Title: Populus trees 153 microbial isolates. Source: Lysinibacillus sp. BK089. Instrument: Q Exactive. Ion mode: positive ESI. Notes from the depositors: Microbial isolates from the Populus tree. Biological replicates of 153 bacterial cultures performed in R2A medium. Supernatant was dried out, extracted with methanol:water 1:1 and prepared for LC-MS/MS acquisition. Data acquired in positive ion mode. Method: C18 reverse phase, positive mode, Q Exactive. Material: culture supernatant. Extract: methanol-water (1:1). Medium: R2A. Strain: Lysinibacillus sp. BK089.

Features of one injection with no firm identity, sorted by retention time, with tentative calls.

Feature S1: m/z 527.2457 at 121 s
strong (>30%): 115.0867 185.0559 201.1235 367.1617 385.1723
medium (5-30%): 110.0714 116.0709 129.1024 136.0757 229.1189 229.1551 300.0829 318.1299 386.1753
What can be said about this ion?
Ion formula probably C22H35N6O9+.
Annotated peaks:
- 385.1723: C16H25N4O7+
- 367.1617: C16H23N4O6+
- 318.1299: C12H20N3O7+
- 300.0829: C11H14N3O7+
- 229.1551: C11H21N2O3+
- 201.1235: C9H17N2O3+
- 185.0559: C7H9N2O4+
- 136.0757: C8H10NO+
- 116.0709: C5H10NO2+
- 115.0867: C5H11N2O+
- 110.0714: C5H8N3+

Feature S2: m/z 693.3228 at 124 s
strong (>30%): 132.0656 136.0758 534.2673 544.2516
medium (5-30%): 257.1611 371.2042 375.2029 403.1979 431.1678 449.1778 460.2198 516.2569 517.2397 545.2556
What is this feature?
Small ions: 136.0758 C8H10NO+, 132.0656 C5H10NO3+. No confident formula. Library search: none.

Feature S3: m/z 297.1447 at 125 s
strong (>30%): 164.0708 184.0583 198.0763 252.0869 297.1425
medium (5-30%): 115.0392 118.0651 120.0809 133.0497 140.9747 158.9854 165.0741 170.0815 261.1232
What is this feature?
Losses from the precursor: 2 H2O to 261.1232, C2H7N to 252.0869. Small ions: 170.0815 C8H12NO3+, 133.0497 C5H9O4+, 118.0651 C8H8N+, 115.0392 C5H7O3+. No confident formula. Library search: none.
